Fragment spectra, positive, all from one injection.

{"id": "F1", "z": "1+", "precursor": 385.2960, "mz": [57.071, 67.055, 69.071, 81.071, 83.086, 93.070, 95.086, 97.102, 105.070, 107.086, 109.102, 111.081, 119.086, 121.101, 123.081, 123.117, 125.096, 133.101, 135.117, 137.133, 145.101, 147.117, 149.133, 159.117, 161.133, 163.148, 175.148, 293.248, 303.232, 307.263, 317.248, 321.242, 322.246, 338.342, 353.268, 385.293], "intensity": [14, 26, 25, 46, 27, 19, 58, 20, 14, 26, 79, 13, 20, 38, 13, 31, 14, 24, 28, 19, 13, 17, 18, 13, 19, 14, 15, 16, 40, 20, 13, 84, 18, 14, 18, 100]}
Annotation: Precursor loses CH4O to 353.268. Formula candidates: C22H41O5+ (score 0.89, explains 100%). If right, neutral C22H40O5, [M+H]+. If C22H41O5+: main product ions: 353.268 C21H37O4+, 321.242 C20H33O3+, 317.248 C21H33O2+, 307.263 C20H35O2+, 303.232 C20H31O2+, 293.248 C19H33O2+, 175.148 C13H19+, 163.148 C12H19+, 161.133 C12H17+, 159.117 C12H15+, 149.133 C11H17+, 147.117 C11H15+, 145.101 C11H13+, 137.133 C10H17+, 135.117 C10H15+, 133.101 C10H13+, 125.096 C8H13O+, 123.117 C9H15+, 123.081 C8H11O+, 121.101 C9H13+, 119.086 C9H11+, 111.081 C7H11O+, 109.102 C8H13+, 107.086 C8H11+, 105.070 C8H9+, 97.102 C7H13+, 95.086 C7H11+, 93.070 C7H9+, 83.086 C6H11+, 81.071 C6H9+, 69.071 C5H9+, 67.055 C5H7+, 57.071 C4H9+. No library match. Elutes at 11.2 min.

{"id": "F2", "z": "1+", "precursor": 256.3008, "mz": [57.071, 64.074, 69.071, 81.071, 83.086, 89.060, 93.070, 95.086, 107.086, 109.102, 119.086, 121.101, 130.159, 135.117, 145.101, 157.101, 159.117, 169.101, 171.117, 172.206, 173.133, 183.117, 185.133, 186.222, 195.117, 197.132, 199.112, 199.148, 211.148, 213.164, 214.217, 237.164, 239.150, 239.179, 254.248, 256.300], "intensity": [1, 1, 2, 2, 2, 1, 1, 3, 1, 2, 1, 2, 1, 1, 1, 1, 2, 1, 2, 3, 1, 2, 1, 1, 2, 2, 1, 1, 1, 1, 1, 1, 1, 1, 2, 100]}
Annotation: Ion formula probably C17H38N+. Elutes at 11.1 min.

{"id": "F3", "z": "1+", "precursor": 380.3383, "mz": [55.055, 57.071, 69.071, 71.086, 73.066, 81.071, 83.086, 85.102, 89.060, 90.064, 93.070, 95.086, 97.102, 99.117, 107.071, 107.086, 109.102, 111.117, 119.086, 121.102, 123.081, 123.117, 133.086, 134.089, 135.117, 147.117, 149.133, 151.097, 177.112, 195.123, 196.126, 251.047, 257.248, 361.272, 363.311, 364.314], "intensity": [3, 25, 5, 22, 3, 6, 5, 16, 100, 4, 3, 8, 4, 3, 5, 3, 8, 3, 3, 5, 3, 4, 44, 2, 4, 3, 3, 6, 11, 49, 4, 9, 5, 3, 61, 12], "annotation": ["", "C4H9+", "C5H9+", "C5H11+", "", "C6H9+", "C6H11+", "C6H13+", "", "", "", "C7H11+", "C7H13+", "", "C4H11O3+", "", "C8H13+", "", "", "C9H13+", "", "C9H15+", "", "", "C10H15+", "", "", "C6H15O4+", "", "C8H19O5+", "", "", "", "", "C20H43O5+", ""]}
Annotation: Likely 3,6,9,12-Tetraoxatetracosan-1-ol, CCCCCCCCCCCCOCCOCCOCCOCCO or a close isomer (C20H42O5, [M+NH4]+). Likely class: Organooxygen compounds. Elutes at 11.2 min.
Chance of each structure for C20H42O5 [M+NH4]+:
3,6,9,12-Tetraoxatetracosan-1-ol, CCCCCCCCCCCCOCCOCCOCCOCCO, p=0.79
2-[2-[2-[2-(3-methylundecoxy)ethoxy]ethoxy]ethoxy]ethanol, CCCCCCCCC(C)CCOCCOCCOCCOCCO, p=0.06
something else, p=0.15

{"id": "F4", "z": "1+", "precursor": 336.3270, "mz": [55.055, 57.071, 67.055, 69.071, 71.086, 79.055, 81.071, 83.086, 89.060, 93.070, 95.086, 97.065, 97.102, 107.086, 109.102, 111.081, 111.117, 119.086, 121.101, 123.117, 133.101, 135.117, 137.133, 147.117, 149.133, 151.097, 161.133, 175.148, 221.154, 301.289, 303.232, 305.212, 305.247, 319.300, 320.303, 336.326], "intensity": [25, 29, 40, 54, 20, 17, 82, 64, 58, 26, 100, 19, 46, 31, 75, 19, 24, 22, 46, 48, 32, 46, 20, 26, 25, 90, 22, 20, 53, 44, 27, 23, 44, 88, 22, 87], "annotation": ["C4H7+", "C4H9+", "C5H7+", "C5H9+", "C5H11+", "C6H7+", "C6H9+", "C6H11+", "", "C7H9+", "C7H11+", "C6H9O+", "C7H13+", "C8H11+", "C8H13+", "C7H11O+", "C8H15+", "C9H11+", "C9H13+", "C9H15+", "C10H13+", "C10H15+", "C10H17+", "C11H15+", "C11H17+", "", "C12H17+", "C13H19+", "", "C22H37+", "", "", "", "C22H39O+", "", "C22H42NO+ (precursor)"]}
Annotation: Ion formula probably C22H42NO+. Elutes at 11.1 min.

{"id": "F5", "z": "1+", "precursor": 404.3022, "mz": [67.055, 69.071, 81.071, 83.086, 93.070, 95.086, 97.102, 107.086, 109.102, 111.081, 119.086, 121.101, 123.117, 125.060, 125.096, 129.019, 129.091, 133.101, 135.117, 137.096, 143.070, 145.101, 147.117, 149.133, 157.086, 161.132, 175.097, 189.112, 293.248, 303.231, 307.263, 308.267, 321.243, 322.246, 353.269, 354.272], "intensity": [32, 58, 66, 55, 33, 82, 28, 41, 100, 41, 30, 60, 65, 41, 24, 23, 37, 45, 49, 24, 32, 23, 39, 27, 29, 24, 33, 23, 25, 35, 56, 32, 76, 44, 66, 46], "annotation": ["C5H7+", "C5H9+", "C6H9+", "C6H11+", "C7H9+", "C7H11+", "C7H13+", "C8H11+", "C8H13+", "C7H11O+", "C9H11+", "C9H13+", "C9H15+", "C7H9O2+", "C8H13O+", "C5H5O4+", "C7H13O2+", "C10H13+", "C10H15+", "C9H13O+", "C7H11O3+", "C11H13+", "C11H15+", "C11H17+", "C8H13O3+", "C12H17+", "C8H15O4+", "C9H17O4+", "C19H33O2+", "C20H31O2+", "C20H35O2+", "", "C20H33O3+", "", "", ""]}
Annotation: Ion formula probably C21H42NO6+. Elutes at 11.1 min.

{"id": "F6", "z": "1+", "precursor": 407.2784, "mz": [57.071, 69.071, 71.086, 73.065, 81.071, 83.086, 85.102, 89.060, 93.070, 95.086, 97.065, 97.102, 107.086, 109.065, 109.102, 111.117, 119.086, 121.102, 123.081, 123.117, 133.086, 133.101, 135.117, 137.096, 145.101, 147.117, 149.133, 159.117, 161.133, 177.112, 195.124, 239.149, 347.293, 360.324, 405.299, 407.277], "intensity": [20, 6, 17, 4, 6, 5, 13, 67, 3, 8, 3, 4, 4, 3, 7, 2, 3, 6, 4, 4, 32, 4, 4, 3, 3, 3, 3, 3, 3, 5, 3, 9, 3, 4, 3, 100], "annotation": ["C4H9+", "C5H9+", "C5H11+", "C4H9O+", "C6H9+", "C6H11+", "C6H13+", "", "C7H9+", "C7H11+", "", "C7H13+", "C8H11+", "", "C8H13+", "", "C9H11+", "C9H13+", "C8H11O+", "C9H15+", "", "C10H13+", "C10H15+", "C9H13O+", "C11H13+", "C11H15+", "C11H17+", "", "", "", "", "", "", "", "", "C22H40NaO5+ (precursor)"]}
Annotation: C22H40NaO5+; most likely C22H40O5 as [M+Na]+. No structure assigned. Another ion of the same compound would help confirm this. Elutes at 11.2 min.

{"id": "F7", "z": "1+", "precursor": 298.3477, "mz": [55.055, 57.071, 67.055, 69.071, 71.086, 81.071, 83.086, 85.102, 95.086, 97.102, 102.128, 105.070, 107.086, 109.102, 111.117, 119.086, 121.101, 123.117, 133.101, 135.117, 137.132, 147.117, 149.133, 159.117, 163.148, 183.117, 186.222, 187.225, 225.164, 231.211, 239.143, 239.180, 265.216, 271.206, 281.051, 298.347], "intensity": [1, 4, 1, 2, 3, 2, 2, 1, 3, 1, 1, 1, 2, 3, 1, 1, 1, 2, 2, 1, 1, 1, 1, 1, 1, 1, 15, 2, 1, 1, 1, 1, 1, 1, 2, 100], "annotation": ["C4H7+", "C4H9+", "", "C5H9+", "C5H11+", "", "C6H11+", "C6H13+", "", "C7H13+", "C6H16N+", "", "", "", "C8H15+", "", "", "", "", "", "", "", "", "", "", "", "C12H28N+", "", "", "", "", "", "", "", "", "C20H44N+ (precursor)"]}
Annotation: Ion formula probably C20H44N+. A better scan would help confirm this. Elutes at 11.2 min.

{"id": "F8", "z": "1+", "precursor": 416.3385, "mz": [57.071, 67.055, 69.071, 81.071, 83.086, 93.070, 95.086, 97.102, 107.086, 109.102, 111.044, 111.081, 111.117, 119.086, 121.101, 123.081, 123.117, 125.096, 133.101, 135.081, 135.117, 137.096, 137.133, 145.101, 147.117, 149.133, 151.112, 151.148, 159.117, 161.133, 163.148, 171.117, 321.279, 331.263, 349.274, 367.284], "intensity": [15, 14, 33, 36, 29, 18, 52, 23, 26, 68, 15, 17, 16, 100, 32, 17, 44, 16, 27, 14, 27, 13, 18, 15, 20, 23, 13, 16, 16, 16, 15, 15, 32, 22, 22, 24], "annotation": ["C4H9+", "C5H7+", "C5H9+", "C6H9+", "C6H11+", "C7H9+", "C7H11+", "C7H13+", "C8H11+", "C8H13+", "C6H7O2+", "C7H11O+", "C8H15+", "C9H11+", "C9H13+", "C8H11O+", "C9H15+", "C8H13O+", "C10H13+", "C9H11O+", "C10H15+", "C9H13O+", "C10H17+", "C11H13+", "C11H15+", "C11H17+", "C10H15O+", "C11H19+", "C12H15+", "C12H17+", "C12H19+", "C13H15+", "C21H37O2+", "C22H35O2+", "C22H37O3+", "C22H39O4+"]}
Annotation: C23H46NO5+; most likely C23H42O5 as [M+NH4]+. No structure assigned. Elutes at 11.1 min.

{"id": "F9", "z": "1+", "precursor": 468.3913, "mz": [57.071, 67.055, 69.071, 71.086, 81.071, 83.086, 85.102, 89.060, 93.071, 95.086, 97.102, 105.034, 107.086, 109.102, 111.081, 119.086, 121.101, 123.081, 123.117, 133.086, 134.089, 135.117, 145.101, 147.117, 149.133, 159.117, 163.075, 175.112, 177.112, 195.124, 199.170, 227.201, 270.279, 271.191, 283.175, 284.179], "intensity": [8, 4, 6, 6, 7, 8, 5, 100, 4, 13, 5, 5, 6, 13, 4, 6, 7, 5, 5, 65, 5, 7, 4, 5, 4, 5, 20, 4, 22, 5, 4, 11, 9, 15, 94, 11], "annotation": ["C4H9+", "", "C5H9+", "C5H11+", "C6H9+", "C6H11+", "C6H13+", "", "", "C7H11+", "C7H13+", "C7H5O+", "C8H11+", "C8H13+", "", "C9H11+", "C9H13+", "C8H11O+", "C9H15+", "", "", "C10H15+", "C11H13+", "C11H15+", "", "C12H15+", "C10H11O2+", "", "", "C8H19O5+", "C12H23O2+", "C14H27O2+", "", "", "C12H27O7+", ""]}
Annotation: C24H54NO7+; most likely C24H50O7 as [M+NH4]+. No structure assigned. Likely class: Organooxygen compounds. Elutes at 11.1 min.
Chance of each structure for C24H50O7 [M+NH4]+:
Hexaethylene glycol monododecyl ether, CCCCCCCCCCCCOCCOCCOCCOCCOCCOCCO, p=0.38
CCCCCCCCCCC(C)OCCOCCOCCOCCOCCOCCO (in silico), p=0.05
something else, p=0.57

{"id": "F10", "z": "1+", "precursor": 279.2325, "mz": [57.071, 67.055, 69.071, 71.086, 81.070, 83.050, 83.086, 93.070, 95.086, 97.065, 97.102, 107.086, 109.102, 111.081, 119.086, 121.101, 123.081, 123.117, 125.060, 133.101, 135.117, 137.096, 137.133, 139.112, 147.117, 149.023, 149.133, 150.027, 159.117, 161.132, 203.180, 243.211, 261.221, 277.216, 277.253, 279.232], "intensity": [14, 16, 20, 8, 33, 10, 16, 14, 50, 10, 11, 18, 45, 10, 10, 26, 9, 23, 8, 14, 19, 11, 11, 8, 10, 100, 17, 8, 8, 8, 9, 8, 15, 21, 13, 95], "annotation": ["C4H9+", "C5H7+", "C5H9+", "C5H11+", "C6H9+", "C5H7O+", "C6H11+", "C7H9+", "C7H11+", "C6H9O+", "C7H13+", "C8H11+", "C8H13+", "C7H11O+", "C9H11+", "C9H13+", "C8H11O+", "C9H15+", "C7H9O2+", "C10H13+", "C10H15+", "C9H13O+", "C10H17+", "C9H15O+", "C11H15+", "", "C11H17+", "", "", "C12H17+", "C15H23+", "C18H27+", "C18H29O+", "", "", "C18H31O2+ (precursor)"]}
Annotation: Composition C18H31O2+; not identified further. Likely class: Fatty Acyls. Elutes at 11.2 min.

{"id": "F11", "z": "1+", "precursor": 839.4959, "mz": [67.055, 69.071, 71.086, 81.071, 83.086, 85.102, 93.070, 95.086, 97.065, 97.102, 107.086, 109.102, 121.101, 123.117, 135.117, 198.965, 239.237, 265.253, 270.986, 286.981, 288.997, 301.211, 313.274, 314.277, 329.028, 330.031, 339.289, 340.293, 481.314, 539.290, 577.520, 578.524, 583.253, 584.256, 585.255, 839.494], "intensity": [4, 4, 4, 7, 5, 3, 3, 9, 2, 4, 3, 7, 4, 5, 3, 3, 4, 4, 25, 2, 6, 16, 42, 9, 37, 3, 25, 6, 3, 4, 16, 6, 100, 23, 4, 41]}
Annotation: By mass alone: 109.102 C8H13+, 95.086 C7H11+, 83.086 C6H11+, 81.071 C6H9+. Formula: undetermined. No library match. Elutes at 11.2 min.

{"id": "F12", "z": "1+", "precursor": 336.3118, "mz": [55.055, 57.071, 67.055, 69.071, 71.086, 81.071, 83.086, 85.065, 89.060, 93.070, 95.086, 97.065, 97.102, 107.086, 109.102, 119.086, 121.101, 123.081, 123.117, 133.086, 133.101, 135.117, 137.096, 137.133, 147.117, 149.133, 151.097, 161.132, 221.154, 222.157, 303.232, 305.211, 305.248, 317.248, 319.265, 319.300], "intensity": [8, 14, 13, 15, 7, 26, 16, 7, 41, 11, 29, 6, 13, 14, 23, 9, 22, 6, 14, 8, 9, 17, 6, 7, 8, 10, 72, 7, 100, 8, 14, 11, 27, 8, 6, 8], "annotation": ["C4H7+", "C4H9+", "C5H7+", "C5H9+", "C5H11+", "C6H9+", "C6H11+", "C5H9O+", "", "C7H9+", "C7H11+", "C6H9O+", "C7H13+", "C8H11+", "C8H13+", "C9H11+", "C9H13+", "C8H11O+", "C9H15+", "", "C10H13+", "C10H15+", "C9H13O+", "C10H17+", "C11H15+", "C11H17+", "C6H15O4+", "C12H17+", "", "", "", "", "", "", "", ""]}
Annotation: C18H42NO4+; most likely C18H38O4 as [M+NH4]+. No structure assigned. Elutes at 11.1 min.
Chance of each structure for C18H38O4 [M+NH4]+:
Triethylene Glycol Monododecyl Ether, CCCCCCCCCCCCOCCOCCOCCO, p=0.10
something else, p=0.90

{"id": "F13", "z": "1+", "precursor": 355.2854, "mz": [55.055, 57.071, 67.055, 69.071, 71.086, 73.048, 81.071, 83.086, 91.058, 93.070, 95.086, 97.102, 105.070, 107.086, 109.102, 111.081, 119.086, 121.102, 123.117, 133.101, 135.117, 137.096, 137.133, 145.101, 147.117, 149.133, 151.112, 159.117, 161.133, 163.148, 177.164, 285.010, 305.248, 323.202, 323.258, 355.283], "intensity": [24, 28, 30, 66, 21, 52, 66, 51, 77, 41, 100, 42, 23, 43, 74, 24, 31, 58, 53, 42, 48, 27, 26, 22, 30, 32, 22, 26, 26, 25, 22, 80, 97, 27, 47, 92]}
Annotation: Precursor loses CH4O to 323.258. By mass alone: 163.148 C12H19+, 149.133 C11H17+, 147.117 C11H15+, 145.101 C11H13+, 137.133 C10H17+, 135.117 C10H15+, 133.101 C10H13+, 123.117 C9H15+, 121.102 C9H13+, 119.086 C9H11+, 109.102 C8H13+, 107.086 C8H11+, 105.070 C8H9+, 97.102 C7H13+, 95.086 C7H11+, 93.070 C7H9+, 83.086 C6H11+, 81.071 C6H9+, 71.086 C5H11+, 69.071 C5H9+, 67.055 C5H7+, 57.071 C4H9+, 55.055 C4H7+. Formula: undetermined. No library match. Elutes at 11.1 min.

{"id": "F14", "z": "1+", "precursor": 539.2906, "mz": [57.034, 57.071, 67.055, 69.034, 69.071, 71.086, 73.029, 81.034, 81.071, 83.086, 85.029, 85.102, 89.060, 95.086, 97.029, 97.102, 99.045, 109.029, 109.102, 111.044, 121.101, 123.081, 123.117, 127.039, 132.996, 133.086, 133.101, 137.133, 191.001, 209.012, 239.237, 240.241, 257.247, 313.274, 314.277, 539.289], "intensity": [11, 58, 16, 20, 19, 49, 43, 12, 42, 39, 29, 37, 21, 67, 14, 20, 23, 46, 42, 50, 13, 11, 24, 38, 29, 11, 12, 16, 42, 11, 100, 16, 19, 65, 13, 85], "annotation": ["C3H5O+", "C4H9+", "C5H7+", "C4H5O+", "C5H9+", "C5H11+", "C3H5O2+", "C5H5O+", "C6H9+", "C6H11+", "C4H5O2+", "C6H13+", "C4H9O2+", "C7H11+", "C5H5O2+", "C7H13+", "C5H7O2+", "C6H5O2+", "C8H13+", "C6H7O2+", "C9H13+", "C8H11O+", "C9H15+", "C6H7O3+", "C4H5O3S+", "C6H13O3+", "C10H13+", "C10H17+", "C6H7O5S+", "C6H9O6S+", "C16H31O+", "", "C16H33O2+", "C19H37O3+", "", "C25H47O10S+ (precursor)"]}
Annotation: Ion formula probably C25H47O10S+. Elutes at 11.1 min.

{"id": "F15", "z": "1+", "precursor": 424.3648, "mz": [57.071, 69.071, 81.071, 83.086, 89.060, 93.070, 95.086, 97.065, 97.102, 105.070, 107.086, 109.102, 119.086, 121.101, 123.081, 123.117, 133.086, 133.101, 135.117, 137.096, 137.132, 145.101, 147.117, 149.133, 151.097, 151.112, 159.117, 163.075, 171.117, 173.133, 177.112, 239.149, 240.152, 363.289, 391.286, 422.297], "intensity": [8, 12, 14, 9, 77, 8, 17, 5, 6, 5, 10, 17, 7, 14, 9, 10, 65, 11, 10, 6, 6, 5, 6, 7, 6, 5, 6, 14, 6, 5, 8, 100, 9, 7, 5, 5], "annotation": ["C4H9+", "C5H9+", "C6H9+", "C6H11+", "", "C7H9+", "C7H11+", "C6H9O+", "C7H13+", "C8H9+", "C8H11+", "C8H13+", "C9H11+", "C9H13+", "C8H11O+", "C9H15+", "", "C10H13+", "C10H15+", "C9H13O+", "C10H17+", "C11H13+", "C11H15+", "C11H17+", "C6H15O4+", "C10H15O+", "C12H15+", "", "C13H15+", "C13H17+", "", "C10H23O6+", "", "", "", ""]}
Annotation: Likely Laureth-5, CCCCCCCCCCCCOCCOCCOCCOCCOCCO or a close isomer (C22H46O6, [M+NH4]+). Likely class: Organooxygen compounds. Elutes at 11.1 min.
Chance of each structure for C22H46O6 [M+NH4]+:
Laureth-5, CCCCCCCCCCCCOCCOCCOCCOCCOCCO, p=0.18
CCCCCCCCCCC(C)OCCOCCOCCOCCOCCO, p=0.08
CCCCCCCCCC(CC)OCCOCCOCCOCCOCCO, p=0.05
something else, p=0.69

{"id": "F16", "z": "1+", "precursor": 371.2805, "mz": [57.071, 67.055, 69.071, 73.047, 81.070, 83.086, 91.058, 93.070, 95.086, 97.065, 97.102, 107.086, 109.102, 113.060, 119.086, 121.101, 123.117, 133.101, 135.117, 145.101, 147.117, 149.133, 161.133, 237.221, 279.232, 285.010, 289.216, 303.232, 305.247, 307.227, 308.230, 321.242, 322.246, 325.237, 353.269, 355.070], "intensity": [13, 14, 21, 19, 33, 19, 25, 17, 44, 13, 16, 20, 38, 12, 14, 30, 21, 17, 23, 12, 18, 16, 14, 15, 18, 25, 22, 38, 20, 100, 22, 94, 19, 49, 16, 21], "annotation": ["C4H9+", "C5H7+", "C5H9+", "", "C6H9+", "C6H11+", "", "C7H9+", "C7H11+", "C6H9O+", "C7H13+", "C8H11+", "C8H13+", "C6H9O2+", "C9H11+", "C9H13+", "C9H15+", "C10H13+", "C10H15+", "C11H13+", "C11H15+", "C11H17+", "C12H17+", "C16H29O+", "C18H31O2+", "", "C19H29O2+", "C20H31O2+", "C20H33O2+", "C19H31O3+", "", "C20H33O3+", "", "C19H33O4+", "C21H37O4+", ""]}
Annotation: C21H39O5+; most likely C21H38O5 as [M+H]+. No structure assigned. Elutes at 11.2 min.

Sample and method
Listed for the study as a whole: Synechococcus, environmental samples
Mass spectrometer: Q Exactive HF-X
Preparation in this study: Solid-phase extracted (PPL) marine DOM samples; LC-MS/MS on Q Exactive HF-X, positive ionisation, MS2 acquisition.
Study design: Interlaboratory comparison of LC-MS analysis of marine dissolved organic matter and algal extracts. Runs are replicate injections of DOM samples and blanks from one lab in positive mode.
Run details: method: positive mode, MS2, Q Exactive HF-X
Title: DOM Interlab-LCMS 2021 - lab 18
Keywords: DOM, Interlab LCMS
Repository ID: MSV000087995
